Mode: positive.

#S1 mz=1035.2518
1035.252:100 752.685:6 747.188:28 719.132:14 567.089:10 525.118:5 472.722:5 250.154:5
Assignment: C51H48NaO22+; most likely C51H48O22 as [M+Na]+. No structure assigned. Likely class: Flavonoids. This scan alone may not settle the call. It comes off at 2.0 min.

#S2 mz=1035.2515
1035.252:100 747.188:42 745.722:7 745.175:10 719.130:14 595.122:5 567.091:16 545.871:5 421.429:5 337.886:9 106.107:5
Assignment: C51H48NaO22+; most likely C51H48O22 as [M+Na]+. No structure assigned. Likely class: Flavonoids. This scan alone may not settle the call. It comes off at 3.3 min.

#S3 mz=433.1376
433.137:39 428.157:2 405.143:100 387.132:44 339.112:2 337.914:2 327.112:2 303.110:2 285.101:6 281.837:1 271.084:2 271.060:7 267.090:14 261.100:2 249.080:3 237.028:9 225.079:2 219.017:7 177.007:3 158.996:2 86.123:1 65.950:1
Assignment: Likely metal adduct ion. It comes off at 3.5 min.

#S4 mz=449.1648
337.821:15 287.054:100 267.266:6 233.082:7[C13H13O4+] 207.065:26[C11H11O4+] 183.065:22[C9H11O4+] 165.054:19[C9H9O3+] 153.055:17[C8H9O3+] 147.065:9[C6H11O4+] 141.054:47[C7H9O3+] 129.055:18[C6H9O3+] 103.039:6[C4H7O3+] 85.029:26[C4H5O2+] 71.050:14[C4H7O+]
Assignment: Ion formula probably C19H29O12+. It comes off at 3.2 min.
Possible structures for C19H28O12 [M+H]+ (probability): COc1ccc(OC2OC(COC3OC(C)C(O)C(O)C3O)C(O)C(O)C2O)c(O)c1: 0.07; COc1cc(OC2OC(COC3OC(C)C(O)C(O)C3O)C(O)C(O)C2O)ccc1O: 0.05; COc1ccc(OC2OC(COC3OC(C)C(O)C(O)C3O)C(O)C(O)C2O)cc1O (in silico): 0.03; none of these: 0.85

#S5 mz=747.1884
747.186:100[precursor] 617.611:8 595.144:11 457.109:11[C21H22NaO10+] 110.052:6 71.981:6 70.054:5 68.038:6
Assignment: Ion formula probably C36H36NaO16+. Likely class: Flavonoids. It comes off at 3.5 min.

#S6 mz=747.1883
747.187:100[precursor] 595.139:24 457.113:19 449.084:6[C22H18NaO9+] 433.089:6[C22H18NaO8+] 431.073:11[C22H16NaO8+] 337.933:6 321.092:4[C23H13O2+] 297.036:10[C14H10NaO6+]
Assignment: C36H36NaO16+; most likely C36H36O16 as [M+Na]+. No structure assigned. Likely class: Flavonoids. This scan alone may not settle the call. It comes off at 3.4 min.
Possible structures for C36H36O16 [M+Na]+ (probability): CC1OC(OC2C(c3ccc(O)c(O)c3)Oc3cc(O)cc(O)c3C2c2c(O)cc(O)c3c2OC(c2ccc(O)c(O)c2)C(O)C3)C(O)C(O)C1O: 0.08; OCC1OC(OC2C(c3ccc(O)cc3)Oc3cc(O)cc(O)c3C2c2c(O)cc(O)c3c2OC(c2ccc(O)c(O)c2)C(O)C3)C(O)C(O)C1O: 0.04; none of these: 0.88

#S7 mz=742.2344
739.729:4 642.152:4 435.134:6[C14H27O15+] 427.102:8[C22H19O9+] 419.303:3 411.109:18[C22H19O8+] 409.091:10[C22H17O8+] 395.114:7[C22H19O7+] 393.097:11[C22H17O7+] 291.086:14[C15H15O6+] 289.072:6[C15H13O6+] 287.056:10[C15H11O6+] 285.075:30[C16H13O5+] 275.054:15 273.075:100[C15H13O5+] 267.065:5[C16H11O4+] 257.081:17[C15H13O4+] 255.065:11[C15H11O4+] 247.059:3 245.082:7[C14H13O4+] 243.064:8[C14H11O4+] 231.065:21[C13H11O4+] 179.034:6[C9H7O4+] 151.039:12[C8H7O3+] 147.044:29[C9H7O2+] 139.038:17[C7H7O3+] 127.039:14[C6H7O3+] 123.044:13[C7H7O2+] 119.049:12[C8H7O+] 107.049:21[C7H7O+] 74.973:3 57.902:2
Assignment: [M+NH4]+ of C36H36O16; a weak lead is OCC1OC(OC2Cc3c(O)cc(O)c(C4c5c(O)cc(O)cc5OC(c5ccc(O)cc5)C4O)c3OC2c2ccc(O)c(O)c2)C(O)C(O)C1O or something close to it. Likely class: Flavonoids. It comes off at 3.4 min.

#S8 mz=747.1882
747.189:100[precursor] 595.140:17 585.366:4 457.108:9 449.079:6 438.263:4 433.086:7 431.074:12[C22H16NaO8+] 365.084:6[C15H18NaO9+] 346.657:4 337.865:8 321.092:5[C23H13O2+] 297.034:9 279.025:5
Assignment: C36H36NaO16+; most likely C36H36O16 as [M+Na]+. No structure assigned. Likely class: Flavonoids. This scan alone may not settle the call. It comes off at 3.4 min.
Possible structures for C36H36O16 [M+Na]+ (probability): CC1OC(OC2C(c3ccc(O)c(O)c3)Oc3cc(O)cc(O)c3C2c2c(O)cc(O)c3c2OC(c2ccc(O)c(O)c2)C(O)C3)C(O)C(O)C1O: 0.09; OCC1OC(OC2C(c3ccc(O)cc3)Oc3cc(O)cc(O)c3C2c2c(O)cc(O)c3c2OC(c2ccc(O)c(O)c2)C(O)C3)C(O)C(O)C1O: 0.04; none of these: 0.87

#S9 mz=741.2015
476.923:4 453.119:8[C24H21O9+] 451.117:6[C28H19O6+] 427.101:21[C22H19O9+] 411.106:8[C22H19O8+] 409.091:27[C22H17O8+] 313.068:4 301.069:34[C16H13O6+] 291.085:21 289.070:99[C15H13O6+] 287.055:13[C15H11O6+] 283.061:5[C16H11O5+] 275.053:24 273.076:10[C15H13O5+] 271.059:37[C15H11O5+] 259.060:6[C14H11O5+] 247.059:29[C13H11O5+] 179.034:4 165.054:6[C9H9O3+] 163.039:34[C9H7O3+] 151.039:10[C8H7O3+] 139.039:34[C7H7O3+] 135.044:9[C8H7O2+] 127.039:100[C6H7O3+] 123.044:21[C7H7O2+]
Assignment: C36H37O17+; most likely C36H36O17 as [M+H]+. No structure assigned. Likely class: Flavonoids. It comes off at 3.4 min.
Possible structures for C36H36O17 [M+H]+ (probability): 7-O-Glucopyranosylcatechin-(4alpha->8)-catechin, OCC1OC(Oc2cc(O)c3c(c2)OC(c2ccc(O)c(O)c2)C(O)C3c2c(O)cc(O)c3c2OC(c2ccc(O)c(O)c2)C(O)C3)C(O)C(O)C1O: 0.06; OCC1OC(OC2C(c3ccc(O)c(O)c3)Oc3cc(O)cc(O)c3C2c2c(O)cc(O)c3c2OC(c2ccc(O)c(O)c2)C(O)C3)C(O)C(O)C1O: 0.05; none of these: 0.89

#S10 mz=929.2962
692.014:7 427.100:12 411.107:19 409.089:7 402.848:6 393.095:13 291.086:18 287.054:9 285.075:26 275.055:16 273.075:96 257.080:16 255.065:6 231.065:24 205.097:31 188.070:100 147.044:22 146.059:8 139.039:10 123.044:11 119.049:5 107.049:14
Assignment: Fragments with one fitting formula: 139.039 C7H7O3+, 123.044 C7H7O2+, 107.049 C7H7O+. It comes off at 3.3 min.

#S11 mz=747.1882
747.189:100[precursor] 595.142:13 459.960:5 457.111:10[C21H22NaO10+] 449.083:9[C22H18NaO9+] 431.073:12[C22H16NaO8+] 297.037:7[C14H10NaO6+] 251.142:5 244.290:5 227.972:6 188.875:5
Assignment: Ion formula probably C36H36NaO16+. It comes off at 3.4 min.

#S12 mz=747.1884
747.187:100[precursor] 595.138:11 485.796:6 431.074:14[C22H16NaO8+] 413.483:7 365.083:10[C15H18NaO9+] 297.038:12 77.044:6 65.883:5 65.000:5[C2H2NaO+]
Assignment: Ion formula probably C36H36NaO16+. It comes off at 3.3 min.

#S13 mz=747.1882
747.187:100[precursor] 655.693:7 595.139:11 457.112:12 431.073:14[C22H16NaO8+] 349.868:7 345.382:6 297.037:8[C14H10NaO6+] 183.915:6 120.091:5 118.986:6 62.908:5
Assignment: Ion formula probably C36H36NaO16+. It comes off at 3.5 min.

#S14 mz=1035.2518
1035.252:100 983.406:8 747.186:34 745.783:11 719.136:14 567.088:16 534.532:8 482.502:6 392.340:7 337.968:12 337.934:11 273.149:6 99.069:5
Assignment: Ion formula probably C51H48NaO22+. This scan alone may not settle the call. It comes off at 2.0 min.

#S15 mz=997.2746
987.875:7 661.586:8 553.133:9[C28H25O12+] 545.112:11 511.102:11[C29H19O9+] 478.070:8 466.161:7 433.090:9 421.090:36[C23H17O8+] 419.112:15[C24H19O7+] 411.107:26[C22H19O8+] 409.090:25[C22H17O8+] 403.080:28[C23H15O7+] 401.101:9[C24H17O6+] 393.100:30 391.081:64[C22H15O7+] 377.104:16[C22H17O6+] 367.081:13[C20H15O7+] 291.085:17[C15H15O6+] 287.055:15[C15H11O6+] 285.075:32[C16H13O5+] 275.055:21[C14H11O6+] 274.047:13[C14H10O6+•] 273.075:100[C15H13O5+] 267.064:12[C16H11O4+] 257.081:13[C15H13O4+] 255.065:16[C15H11O4+] 245.082:8 243.064:16 231.065:92[C13H11O4+] 151.039:19[C8H7O3+] 147.044:39[C9H7O2+] 139.039:15[C7H7O3+] 123.044:42[C7H7O2+] 119.049:38[C8H7O+] 107.049:57[C7H7O+]
Assignment: C51H49O21+; most likely C51H48O21 as [M+H]+. No structure assigned. Likely class: Flavonoids. It comes off at 3.6 min.

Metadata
Source: Anthurium andraeanum
MS platform: Orbitrap Fusion
Study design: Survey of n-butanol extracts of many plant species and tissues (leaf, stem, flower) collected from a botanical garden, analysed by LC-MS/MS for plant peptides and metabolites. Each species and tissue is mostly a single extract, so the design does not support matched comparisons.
This injection: setting: botanical garden, adult live plants; material: flower
Dataset: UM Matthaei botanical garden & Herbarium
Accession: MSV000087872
